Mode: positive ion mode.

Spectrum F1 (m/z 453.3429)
**STRONG [> 15 %]** 209.1649 [C12H21N2O+], 336.2281 [C18H30N3O3+ (loss of C6H15NO)], 435.3331 [C24H43N4O3+ (loss of H2O)], 436.3364, 453.3433 [C24H45N4O4+ (precursor)]
**WEAK [≤ 15 %]** 210.1489 [C12H20NO2+], 226.1914 [C12H24N3O+], 417.3227
Call: [M+H]+ of C24H44N4O4; best candidate, uncertain: O=C1CCCCC(=O)NCCCCCCNC(=O)CCCCC(=O)NCCCCCCN1. (p = 0.65). It comes off at 2095 s.
Chance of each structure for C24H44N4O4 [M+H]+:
  O=C1CCCCC(=O)NCCCCCCNC(=O)CCCCC(=O)NCCCCCCN1 0.65
  O=C1CCCCCNC(=O)CCCCCNC(=O)CCCCCNC(=O)CCCCCN1 0.08
  something else 0.27

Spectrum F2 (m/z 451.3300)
**STRONG [> 15 %]** 354.2386 [C18H32N3O4+ (loss of C6H11N)], 432.3052, 433.3177 [C24H41N4O3+ (loss of H2O)], 451.3279 [C24H43N4O4+ (precursor)]
**WEAK [≤ 15 %]** 207.1492 [C12H19N2O+], 208.1331 [C12H18NO2+], 209.1648 [C12H21N2O+], 324.2646 [C18H34N3O2+ (loss of C6H9NO2)], 336.2281 [C18H30N3O3+ (loss of C6H13NO)], 337.2123 [C18H29N2O4+ (loss of C6H14N2)]
Call: Best ion formula, uncertain: C24H43N4O4+. (p = 0.61). It comes off at 2124 s.
Chance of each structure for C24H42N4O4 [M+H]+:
  O=C1CCCCC(=O)NCCCCCCNC(=O)CCCCC(=O)NCCCCC=CN1 (in silico) 0.12
  something else 0.88

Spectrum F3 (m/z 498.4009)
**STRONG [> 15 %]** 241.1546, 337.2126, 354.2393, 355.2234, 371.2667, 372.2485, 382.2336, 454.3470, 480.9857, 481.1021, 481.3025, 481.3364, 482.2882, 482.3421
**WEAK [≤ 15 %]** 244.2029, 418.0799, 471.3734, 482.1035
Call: Best ion formula, uncertain: C26H52N5O4+. A better scan would help confirm this. Some main peaks are unassigned, so the spectrum may be mixed. It comes off at 2120 s.

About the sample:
Source given for the study: environmental samples
Mass spectrometer: LTQ Orbitrap Velos Pro
Study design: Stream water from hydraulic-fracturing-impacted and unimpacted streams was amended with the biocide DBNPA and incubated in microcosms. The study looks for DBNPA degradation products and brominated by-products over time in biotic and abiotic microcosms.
Health: hydraulic fracturing impacted
Microcosm type: abiotic
Material: stream water
Treatment: DBNPA biocide
Setting: Laurel stream
Time: day 7
Project: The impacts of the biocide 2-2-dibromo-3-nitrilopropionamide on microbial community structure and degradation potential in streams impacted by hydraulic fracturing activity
